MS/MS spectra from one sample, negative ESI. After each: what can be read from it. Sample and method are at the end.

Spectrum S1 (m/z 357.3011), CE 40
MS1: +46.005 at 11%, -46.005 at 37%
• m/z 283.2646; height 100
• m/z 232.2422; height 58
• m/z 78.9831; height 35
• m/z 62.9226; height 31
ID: Composition C21H41O4-; not identified further. Eluted at 2.0 min.

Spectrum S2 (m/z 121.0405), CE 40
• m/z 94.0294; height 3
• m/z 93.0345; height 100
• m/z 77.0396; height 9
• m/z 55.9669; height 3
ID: C6H5N2O-; most likely C6H6N2O as [M-H]-. No structure assigned. The spectrum may be mixed. Eluted at 2.0 min.

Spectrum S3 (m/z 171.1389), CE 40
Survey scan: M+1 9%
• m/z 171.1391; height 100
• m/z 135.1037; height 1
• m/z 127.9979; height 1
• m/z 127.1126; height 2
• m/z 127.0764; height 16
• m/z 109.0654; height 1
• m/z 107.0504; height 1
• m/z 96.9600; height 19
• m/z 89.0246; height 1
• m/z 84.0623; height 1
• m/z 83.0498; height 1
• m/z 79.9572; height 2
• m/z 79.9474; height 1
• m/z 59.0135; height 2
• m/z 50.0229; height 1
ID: Composition C10H19O2-; not identified further. This scan alone may not settle the call. Eluted at 2.0 min.

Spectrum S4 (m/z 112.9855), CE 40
• m/z 112.9857; height 6; id C2F3O2- (precursor)
• m/z 95.0502; height 2
• m/z 85.0292; height 5
• m/z 68.9957; height 100; id CF3- (loss of CO2)
• m/z 57.0343; height 2
ID: Likely Trifluoroacetic acid, O=C(O)C(F)(F)F (C2HF3O2, [M-H]-). Class: Carboxylic acids and derivatives. Eluted at 2.0 min.
Ranked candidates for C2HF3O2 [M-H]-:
- Trifluoroacetic acid, O=C(O)C(F)(F)F (0.82)
- none of these (0.18)

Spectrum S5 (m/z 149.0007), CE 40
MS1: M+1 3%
• m/z 149.0008; height 100; id C4H6O4P- (precursor)
• m/z 96.9693; height 4; id H2O4P- (loss of C4H4)
• m/z 78.9590; height 87; id O3P- (loss of C4H6O)
ID: Tentative composition C4H6O4P-. Eluted at 2.0 min.
Ranked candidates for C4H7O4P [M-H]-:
- cyclobuten-1-yl dihydrogen phosphate, O=P(O)(O)OC1=CCC1 (0.21)
- buta-1,3-dien-2-yl dihydrogen phosphate, C=CC(=C)OP(=O)(O)O (0.11)
- O=P1(O)OCC=CCO1 (0.04)
- but-2-ynyl dihydrogen phosphate, CC#CCOP(=O)(O)O (in silico) (0.03)
- none of these (0.61)

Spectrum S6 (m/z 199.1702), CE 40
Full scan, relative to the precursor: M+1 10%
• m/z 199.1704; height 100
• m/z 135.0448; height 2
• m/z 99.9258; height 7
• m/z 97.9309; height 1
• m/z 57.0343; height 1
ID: Composition C12H23O2-; not identified further. Eluted at 2.0 min.

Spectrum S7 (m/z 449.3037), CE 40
• m/z 449.3037; height 45; id C23H46O6P- (precursor)
• m/z 419.2941; height 40; id C22H44O5P- (loss of CH2O)
• m/z 304.2736; height 6
• m/z 233.8430; height 6
• m/z 231.2005; height 7
• m/z 184.8232; height 5
• m/z 168.8516; height 5
• m/z 167.0115; height 14; id C4H8O5P-
• m/z 78.9590; height 100; id O3P-
ID: C23H46O6P-; most likely C23H47O6P as [M-H]-. No structure assigned. Eluted at 2.0 min.
Ranked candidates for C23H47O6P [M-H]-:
- CCCCCCCCCCCCCCCCCCOP1(=O)OCC(CO)(CO)CO1 (in silico) (0.10)
- none of these (0.90)

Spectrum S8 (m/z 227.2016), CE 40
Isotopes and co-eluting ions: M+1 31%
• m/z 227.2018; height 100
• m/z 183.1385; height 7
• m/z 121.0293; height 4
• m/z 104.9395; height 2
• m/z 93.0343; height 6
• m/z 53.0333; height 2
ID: C14H27O2-; most likely C14H28O2 as [M-H]-. No structure assigned. Eluted at 2.0 min.

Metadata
Instrument: Thermo Q Exactive HF-X Orbitrap
This injection: method: data-dependent MS/MS, negative mode; run type: pooled QC; chromatography: HILIC; SeQuant ZIC- pHILIC (150 x 2.1mm,5um); material: Brain
Title: Balancing brain metabolic states during sickness and recovery sleep
Accession: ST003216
